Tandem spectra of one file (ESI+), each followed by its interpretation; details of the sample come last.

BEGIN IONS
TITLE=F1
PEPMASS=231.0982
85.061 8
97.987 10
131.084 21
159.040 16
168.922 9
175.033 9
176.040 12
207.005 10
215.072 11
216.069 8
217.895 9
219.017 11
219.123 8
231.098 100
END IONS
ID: Ion formula probably C12H16NaO3+. This ion alone may not settle the call. Retention 5.2 min.

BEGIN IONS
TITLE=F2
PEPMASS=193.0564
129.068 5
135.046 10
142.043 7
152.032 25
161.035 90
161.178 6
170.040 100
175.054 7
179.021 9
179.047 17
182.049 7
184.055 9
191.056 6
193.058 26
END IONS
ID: Likely calcium adduct ion: CaC6H17O2S+. (p = 0.65). Retention 5.5 min.

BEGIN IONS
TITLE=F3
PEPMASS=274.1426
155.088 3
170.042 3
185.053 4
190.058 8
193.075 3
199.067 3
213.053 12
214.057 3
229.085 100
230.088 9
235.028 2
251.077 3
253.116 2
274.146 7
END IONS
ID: Ion formula probably C16H20NO3+. A better scan would help confirm this. (p = 0.80). Retention 5.4 min.
Peak assignments: 229.085 C14H13O3+ (C2H7N lost)

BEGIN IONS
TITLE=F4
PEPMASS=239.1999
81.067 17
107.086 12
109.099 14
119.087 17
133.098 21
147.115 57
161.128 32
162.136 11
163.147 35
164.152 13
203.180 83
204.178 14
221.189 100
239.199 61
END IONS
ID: Ion formula C15H27O2+; adduct and structure open. A better scan would help confirm this. Retention 5.2 min.

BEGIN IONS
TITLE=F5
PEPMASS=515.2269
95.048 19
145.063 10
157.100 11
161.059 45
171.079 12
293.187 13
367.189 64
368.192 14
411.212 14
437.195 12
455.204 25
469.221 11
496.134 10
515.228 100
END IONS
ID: Precursor loses CH2O2 to 469.221, C2H4O2 to 455.204. Small ions: 157.100 C12H13+. Retention 5.3 min.

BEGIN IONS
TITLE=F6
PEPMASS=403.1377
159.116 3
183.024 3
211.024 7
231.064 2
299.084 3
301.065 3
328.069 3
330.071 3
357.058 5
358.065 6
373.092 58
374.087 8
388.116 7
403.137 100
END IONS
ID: Ion formula C21H23O8+; adduct and structure open. A better scan would help confirm this. Retention 5.3 min.

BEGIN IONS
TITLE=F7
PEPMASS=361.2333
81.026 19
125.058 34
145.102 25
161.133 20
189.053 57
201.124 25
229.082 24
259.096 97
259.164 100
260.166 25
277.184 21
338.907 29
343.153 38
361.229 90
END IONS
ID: Unassigned. Retention 5.5 min.

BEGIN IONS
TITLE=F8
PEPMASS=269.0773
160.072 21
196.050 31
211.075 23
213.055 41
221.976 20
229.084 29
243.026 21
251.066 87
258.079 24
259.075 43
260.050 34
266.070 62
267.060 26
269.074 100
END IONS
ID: Precursor loses H2O to 251.066. Retention 5.4 min.

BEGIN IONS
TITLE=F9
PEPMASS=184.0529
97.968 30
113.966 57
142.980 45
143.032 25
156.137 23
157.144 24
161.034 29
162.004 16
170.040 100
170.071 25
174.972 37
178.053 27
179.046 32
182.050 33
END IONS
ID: No confident match or formula. Retention 5.6 min.

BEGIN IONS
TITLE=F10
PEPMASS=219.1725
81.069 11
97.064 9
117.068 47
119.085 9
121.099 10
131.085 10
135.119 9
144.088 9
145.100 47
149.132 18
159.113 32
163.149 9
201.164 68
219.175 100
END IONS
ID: Small ions: 145.100 C11H13+, 119.085 C9H11+, 97.064 C6H9O+, 81.069 C6H9+. Retention 5.5 min.

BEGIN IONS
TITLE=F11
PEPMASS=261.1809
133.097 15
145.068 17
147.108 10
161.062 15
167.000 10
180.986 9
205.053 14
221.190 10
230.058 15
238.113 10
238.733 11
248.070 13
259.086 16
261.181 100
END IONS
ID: Ion formula C15H26NaO2+; adduct and structure open. This ion alone may not settle the call. Retention 5.3 min.

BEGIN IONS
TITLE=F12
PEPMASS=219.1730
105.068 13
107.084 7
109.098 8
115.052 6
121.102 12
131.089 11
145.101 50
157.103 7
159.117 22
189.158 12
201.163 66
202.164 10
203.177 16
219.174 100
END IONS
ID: Precursor loses H2O to 201.163. Small ions: 107.084 C8H11+. Retention 5.6 min.

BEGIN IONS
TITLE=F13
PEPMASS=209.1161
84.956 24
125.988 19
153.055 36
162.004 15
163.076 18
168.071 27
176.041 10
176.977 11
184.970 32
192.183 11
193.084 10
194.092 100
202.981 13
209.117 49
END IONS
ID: Ion formula probably C12H17O3+. Retention 5.3 min.

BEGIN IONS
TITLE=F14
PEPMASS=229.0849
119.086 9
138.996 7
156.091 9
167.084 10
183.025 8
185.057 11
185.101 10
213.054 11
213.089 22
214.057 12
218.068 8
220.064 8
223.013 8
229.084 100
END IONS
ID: Ion formula C14H13O3+; adduct and structure open. Retention 5.3 min.

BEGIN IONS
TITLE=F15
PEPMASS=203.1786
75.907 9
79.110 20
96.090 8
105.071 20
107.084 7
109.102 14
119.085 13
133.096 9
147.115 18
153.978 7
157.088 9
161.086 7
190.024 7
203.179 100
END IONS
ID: Precursor loses C4H8 to 147.115. Small ions: 147.115 C11H15+, 119.085 C9H11+, 107.084 C8H11+. Retention 5.2 min.

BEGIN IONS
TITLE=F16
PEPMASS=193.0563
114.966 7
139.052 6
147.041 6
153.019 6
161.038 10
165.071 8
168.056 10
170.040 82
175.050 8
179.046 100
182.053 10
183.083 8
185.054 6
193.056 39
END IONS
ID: Likely calcium adduct ion: CaC6H17O2S+. (p = 0.65). Retention 5.4 min.

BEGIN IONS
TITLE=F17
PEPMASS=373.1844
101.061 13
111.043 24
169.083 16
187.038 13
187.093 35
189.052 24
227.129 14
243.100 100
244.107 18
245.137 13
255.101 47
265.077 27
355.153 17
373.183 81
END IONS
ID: Ion formula probably C18H29O8+. A better scan would help confirm this. Retention 5.3 min.

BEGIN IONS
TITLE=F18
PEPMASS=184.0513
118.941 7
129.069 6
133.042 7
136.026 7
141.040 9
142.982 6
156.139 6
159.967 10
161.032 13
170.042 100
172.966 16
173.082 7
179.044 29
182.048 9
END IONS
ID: Unknown. Retention 5.5 min.

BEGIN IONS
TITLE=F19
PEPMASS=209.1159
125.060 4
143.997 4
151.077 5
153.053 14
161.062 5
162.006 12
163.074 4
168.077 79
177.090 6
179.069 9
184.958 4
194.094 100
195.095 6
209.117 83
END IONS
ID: Ion formula C12H17O3+; adduct and structure open. A better scan would help confirm this. Retention 5.2 min.

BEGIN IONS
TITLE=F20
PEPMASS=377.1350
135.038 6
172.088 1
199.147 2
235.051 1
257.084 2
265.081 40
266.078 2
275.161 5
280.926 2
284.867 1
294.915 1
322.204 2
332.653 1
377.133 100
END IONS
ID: Ion C21H22NaO5+, likely [M+Na]+ of C21H22O5; structure open. A better scan would help confirm this. (p = 0.72). Retention 5.3 min.
Peak assignments: 377.133 precursor | 265.081 C15H14NaO3+ (C6H8O2 lost)

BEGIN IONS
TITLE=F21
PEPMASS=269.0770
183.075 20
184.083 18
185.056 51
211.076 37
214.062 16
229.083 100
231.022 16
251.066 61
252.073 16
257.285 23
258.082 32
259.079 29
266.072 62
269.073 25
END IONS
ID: Ion formula probably C14H14NaO4+. Retention 5.4 min.

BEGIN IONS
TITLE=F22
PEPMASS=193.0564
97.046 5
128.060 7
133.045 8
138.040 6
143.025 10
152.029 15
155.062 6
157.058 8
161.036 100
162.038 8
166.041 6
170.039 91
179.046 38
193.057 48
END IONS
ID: Likely calcium adduct ion: CaC6H17O2S+. (p = 0.59). Retention 5.5 min.

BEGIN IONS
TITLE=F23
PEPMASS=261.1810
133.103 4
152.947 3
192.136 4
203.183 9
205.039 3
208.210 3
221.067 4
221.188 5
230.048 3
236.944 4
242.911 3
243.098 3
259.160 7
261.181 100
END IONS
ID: Ion formula C15H26NaO2+; adduct and structure open. This ion alone may not settle the call. Retention 5.2 min.

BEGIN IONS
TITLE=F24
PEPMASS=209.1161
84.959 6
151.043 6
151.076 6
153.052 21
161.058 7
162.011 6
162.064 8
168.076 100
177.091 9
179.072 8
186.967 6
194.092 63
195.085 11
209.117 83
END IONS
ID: Ion C12H17O3+, likely [M+H]+ of C12H16O3; structure open. A better scan would help confirm this. (p = 0.81). Retention 5.2 min.
Peak assignments: 209.117 precursor | 194.092 C11H14O3+• | 168.076 C9H12O3+• | 161.058 C10H9O2+ (C2H8O lost)
Candidates for C12H16O3 [M+H]+, with the chance of each: Elemicin, C=CCc1cc(OC)c(OC)c(OC)c1 0.23 | gamma-Asarone, C=CCc1cc(OC)c(OC)cc1OC 0.14 | alpha-Asarone, CC=Cc1cc(OC)c(OC)cc1OC 0.12 | 1,3,5-trimethoxy-2-prop-2-enylbenzene, C=CCc1c(OC)cc(OC)cc1OC 0.03 | other 0.48

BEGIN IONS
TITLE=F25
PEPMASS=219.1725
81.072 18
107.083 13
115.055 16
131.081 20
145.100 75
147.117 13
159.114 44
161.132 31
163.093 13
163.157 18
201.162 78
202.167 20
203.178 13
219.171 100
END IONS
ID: Ion formula C15H23O+; adduct and structure open. Retention 5.5 min.

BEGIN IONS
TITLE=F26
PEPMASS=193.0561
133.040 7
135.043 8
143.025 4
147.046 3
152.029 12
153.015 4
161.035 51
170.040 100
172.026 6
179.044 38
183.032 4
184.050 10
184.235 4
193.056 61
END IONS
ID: Likely calcium adduct ion: CaC6H17O2S+. (p = 0.65). Retention 5.4 min.

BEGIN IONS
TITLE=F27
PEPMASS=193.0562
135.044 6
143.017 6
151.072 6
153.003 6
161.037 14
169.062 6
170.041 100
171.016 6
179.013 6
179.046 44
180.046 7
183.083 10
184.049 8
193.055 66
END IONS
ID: Likely calcium adduct ion: CaC6H17O2S+. (p = 0.65). Retention 5.4 min.

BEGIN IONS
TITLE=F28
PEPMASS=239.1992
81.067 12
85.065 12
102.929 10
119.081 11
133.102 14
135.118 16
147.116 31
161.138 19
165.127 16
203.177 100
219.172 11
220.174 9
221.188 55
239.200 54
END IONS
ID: Precursor loses H2O to 221.188, 2 H2O to 203.177. Formula candidates: C15H27O2+ 0.53. Under C15H27O2+: fragment formulas: 221.188 C15H25O+, 203.177 C15H23+, 165.127 C11H17O+. Retention 5.2 min.

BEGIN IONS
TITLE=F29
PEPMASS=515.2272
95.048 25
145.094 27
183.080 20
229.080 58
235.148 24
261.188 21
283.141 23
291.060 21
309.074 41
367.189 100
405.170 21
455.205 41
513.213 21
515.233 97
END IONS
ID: Precursor loses C2H4O2 to 455.205. Retention 5.4 min.

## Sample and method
Organism or sample type: Citrus sinensis
MS platform: maXis 4G
Preparation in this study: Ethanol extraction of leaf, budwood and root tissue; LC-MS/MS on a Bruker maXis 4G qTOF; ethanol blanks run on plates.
This injection: genotype: rootstock Sour Orange; health: Sick; extract: ethanol; strain: Parson Brown scion; disease rating: 3; material: Budwood; setting: orchard grove
Study: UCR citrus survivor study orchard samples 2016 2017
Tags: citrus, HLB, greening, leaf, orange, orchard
